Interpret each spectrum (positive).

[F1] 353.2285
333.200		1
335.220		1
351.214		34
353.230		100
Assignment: Best ion formula, uncertain: C18H34NaO5+. This ion alone may not settle the call. Observed at 202 s.

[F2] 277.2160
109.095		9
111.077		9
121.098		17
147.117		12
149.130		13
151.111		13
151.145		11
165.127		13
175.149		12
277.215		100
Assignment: Best ion formula, uncertain: C18H29O2+. This scan alone may not settle the call. Observed at 204 s.

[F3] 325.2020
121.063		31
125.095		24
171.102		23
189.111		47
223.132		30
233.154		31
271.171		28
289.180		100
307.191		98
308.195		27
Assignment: Best ion formula, uncertain: C18H29O5+. Observed at 205 s.
Annotated peaks: 307.191 = C18H27O4+; 289.180 = C18H25O3+; 233.154 = C15H21O2+; 223.132 = C13H19O3+; 189.111 = C9H17O4+; 171.102 = C9H15O3+; 125.095 = C8H13O+; 121.063 = C8H9O+

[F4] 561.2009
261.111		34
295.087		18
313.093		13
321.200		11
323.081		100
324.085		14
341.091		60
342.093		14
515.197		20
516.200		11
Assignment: Best ion formula, uncertain: C29H29F4N2O5+. This scan alone may not settle the call. Observed at 206 s.
Annotated peaks: 516.200 = C28H29F3NO5+; 515.197 = C28H27F4N2O3+

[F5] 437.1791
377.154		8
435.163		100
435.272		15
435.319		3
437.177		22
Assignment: C20H30NaO9+; most likely C20H30O9 as [M+Na]+. No structure assigned. Observed at 207 s.

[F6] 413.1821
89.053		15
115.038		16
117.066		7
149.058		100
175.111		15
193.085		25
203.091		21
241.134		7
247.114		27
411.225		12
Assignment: C20H29O9+; most likely C20H28O9 as [M+H]+. No structure assigned. This scan alone may not settle the call. Observed at 208 s.
Annotated peaks: 247.114 = C11H19O6+; 203.091 = C9H15O5+; 193.085 = C11H13O3+; 175.111 = C12H15O+; 149.058 = C9H9O2+; 115.038 = C5H7O3+

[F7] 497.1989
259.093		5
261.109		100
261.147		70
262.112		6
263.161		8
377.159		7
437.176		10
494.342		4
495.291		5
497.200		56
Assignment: Best ion formula, uncertain: C22H34NaO11+. This scan alone may not settle the call. Observed at 208 s.
Annotated peaks: 497.200 = C22H34NaO11+ (precursor); 437.176 = C20H30NaO9+

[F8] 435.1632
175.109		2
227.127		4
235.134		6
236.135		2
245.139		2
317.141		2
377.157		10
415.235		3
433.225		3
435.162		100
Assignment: Best ion formula, uncertain: C20H28NaO9+. This scan alone may not settle the call. Observed at 208 s.
Annotated peaks: 435.162 = C20H28NaO9+ (precursor); 245.139 = C12H21O5+; 235.134 = C14H19O3+; 227.127 = C12H19O4+

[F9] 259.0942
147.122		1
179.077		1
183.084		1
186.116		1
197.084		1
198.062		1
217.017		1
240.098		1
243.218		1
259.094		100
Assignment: Best ion formula, uncertain: C13H16NaO4+. This scan alone may not settle the call. Observed at 209 s.

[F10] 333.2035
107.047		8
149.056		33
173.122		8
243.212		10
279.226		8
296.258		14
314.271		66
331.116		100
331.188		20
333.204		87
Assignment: Best ion formula, uncertain: C20H29O4+. This scan alone may not settle the call. Some main peaks are unassigned, so the spectrum may be mixed. Observed at 210 s.

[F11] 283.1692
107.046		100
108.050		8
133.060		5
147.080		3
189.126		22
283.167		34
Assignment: Best ion formula, uncertain: C19H23O2+. This scan alone may not settle the call. Some main peaks are unassigned, so the spectrum may be mixed. Observed at 210 s.

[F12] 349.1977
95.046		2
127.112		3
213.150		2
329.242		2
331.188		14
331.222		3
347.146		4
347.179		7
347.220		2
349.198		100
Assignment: Formula candidates: C15H29N2O7+ 0.36. Losses from the precursor: H2O to 331.188. Observed at 210 s.

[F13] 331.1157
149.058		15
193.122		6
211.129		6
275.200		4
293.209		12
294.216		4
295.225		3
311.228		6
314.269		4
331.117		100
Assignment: Best ion formula, uncertain: C18H19O6+. This scan alone may not settle the call. Observed at 211 s.

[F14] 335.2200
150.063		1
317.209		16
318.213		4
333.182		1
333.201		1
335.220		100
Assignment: The ion is C20H31O4+. This scan alone may not settle the call. Observed at 213 s.
Annotated peaks: 335.220 = C20H31O4+ (precursor); 317.209 = C20H29O3+

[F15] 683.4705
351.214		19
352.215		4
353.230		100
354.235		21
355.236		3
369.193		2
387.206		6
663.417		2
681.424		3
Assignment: Best ion formula, uncertain: C36H68NaO10+. Observed at 214 s.

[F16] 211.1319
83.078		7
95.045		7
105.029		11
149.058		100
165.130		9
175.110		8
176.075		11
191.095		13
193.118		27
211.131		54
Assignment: C12H19O3+; most likely C12H18O3 as [M+H]+. No structure assigned. This scan alone may not settle the call. Observed at 214 s.
Annotated peaks: 211.131 = C12H19O3+ (precursor); 175.110 = C12H15O+; 149.058 = C9H9O2+

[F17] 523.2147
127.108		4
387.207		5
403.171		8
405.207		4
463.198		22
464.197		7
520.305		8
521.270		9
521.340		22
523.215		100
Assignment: Best ion formula, uncertain: C24H36NaO11+. Observed at 215 s.

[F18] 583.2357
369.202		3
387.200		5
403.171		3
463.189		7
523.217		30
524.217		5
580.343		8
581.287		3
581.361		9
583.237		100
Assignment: Best ion formula, uncertain: C26H40NaO13+. Observed at 215 s.
Annotated peaks: 583.237 = C26H40NaO13+ (precursor); 463.189 = C22H32NaO9+; 403.171 = C20H28NaO7+

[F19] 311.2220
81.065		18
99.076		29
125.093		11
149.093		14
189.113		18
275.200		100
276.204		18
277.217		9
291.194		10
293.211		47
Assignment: C18H31O4+; most likely C18H30O4 as [M+H]+. No structure assigned. Observed at 219 s.
Annotated peaks: 293.211 = C18H29O3+; 275.200 = C18H27O2+; 189.113 = C9H17O4+

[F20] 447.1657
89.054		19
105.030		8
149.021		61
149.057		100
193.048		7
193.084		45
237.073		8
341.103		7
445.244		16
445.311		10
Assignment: Best ion formula, uncertain: C23H27O9+. This scan alone may not settle the call. Some main peaks are unassigned, so the spectrum may be mixed. Observed at 220 s.

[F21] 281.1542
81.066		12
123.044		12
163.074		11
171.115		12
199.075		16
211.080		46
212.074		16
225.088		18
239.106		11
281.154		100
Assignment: Best ion formula, uncertain: C19H21O2+. Observed at 220 s.

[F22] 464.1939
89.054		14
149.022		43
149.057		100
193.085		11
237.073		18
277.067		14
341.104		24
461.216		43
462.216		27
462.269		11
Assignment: Best ion formula, uncertain: C23H30NO9+. This ion alone may not settle the call. Observed at 220 s.
Annotated peaks: 277.067 = C14H13O6+; 237.073 = C12H13O5+; 193.085 = C11H13O3+; 149.057 = C9H9O2+; 149.022 = C8H5O3+

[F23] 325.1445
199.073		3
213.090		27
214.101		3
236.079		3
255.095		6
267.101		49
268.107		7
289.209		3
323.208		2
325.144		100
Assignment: Best ion formula, uncertain: C20H21O4+. Observed at 221 s.
Ranked candidates for C20H20O4 [M+H]+: C=CC(=O)Oc1c2c(c(OCC3CO3)c3ccccc13)CCCC2 0.14; not listed 0.86
Annotated peaks: 325.144 = C20H21O4+ (precursor); 267.101 = C17H15O3+; 213.090 = C14H13O2+; 199.073 = C13H11O2+

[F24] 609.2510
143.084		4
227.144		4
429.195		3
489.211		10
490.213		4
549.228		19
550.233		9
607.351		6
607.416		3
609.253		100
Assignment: Best ion formula, uncertain: C28H42NaO13+. Observed at 223 s.
Annotated peaks: 609.253 = C28H42NaO13+ (precursor); 549.228 = C26H38NaO11+; 429.195 = C17H33O12+; 227.144 = C16H19O+

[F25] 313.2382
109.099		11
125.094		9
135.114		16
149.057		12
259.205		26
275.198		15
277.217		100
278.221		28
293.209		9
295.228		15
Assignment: C18H33O4+; most likely C18H32O4 as [M+H]+. No structure assigned. Observed at 224 s.
Annotated peaks: 295.228 = C18H31O3+; 277.217 = C18H29O2+; 259.205 = C18H27O+; 125.094 = C8H13O+; 109.099 = C8H13+

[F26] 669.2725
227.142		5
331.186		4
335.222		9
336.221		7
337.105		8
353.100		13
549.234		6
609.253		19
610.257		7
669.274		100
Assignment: Losses from the precursor: C2H4O2 to 609.253. Observed at 224 s.

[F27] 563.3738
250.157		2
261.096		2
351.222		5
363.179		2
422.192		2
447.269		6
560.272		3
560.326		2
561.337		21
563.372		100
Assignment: Best ion formula, uncertain: C27H56NaO10+. This ion alone may not settle the call. Observed at 225 s.

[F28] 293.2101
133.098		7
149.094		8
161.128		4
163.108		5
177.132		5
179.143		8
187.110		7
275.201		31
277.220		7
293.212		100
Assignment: Best ion formula, uncertain: C18H29O3+. Observed at 227 s.
Annotated peaks: 293.212 = C18H29O3+ (precursor); 275.201 = C18H27O2+; 179.143 = C12H19O+; 149.094 = C10H13O+

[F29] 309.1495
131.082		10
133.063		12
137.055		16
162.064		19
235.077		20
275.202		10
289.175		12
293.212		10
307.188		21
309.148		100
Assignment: The ion is C20H21O3+. This scan alone may not settle the call. Observed at 227 s.

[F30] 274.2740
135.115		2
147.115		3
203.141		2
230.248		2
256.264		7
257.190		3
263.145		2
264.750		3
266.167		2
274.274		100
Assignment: Best ion formula, uncertain: C16H36NO2+. Observed at 228 s.

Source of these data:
Species: Homo sapiens
Acquired on: maXis
Study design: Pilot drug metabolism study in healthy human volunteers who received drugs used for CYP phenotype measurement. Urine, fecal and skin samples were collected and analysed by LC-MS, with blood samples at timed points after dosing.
Material: skin
Clinical group: healthy
Project: DrugMetabolism
Tags: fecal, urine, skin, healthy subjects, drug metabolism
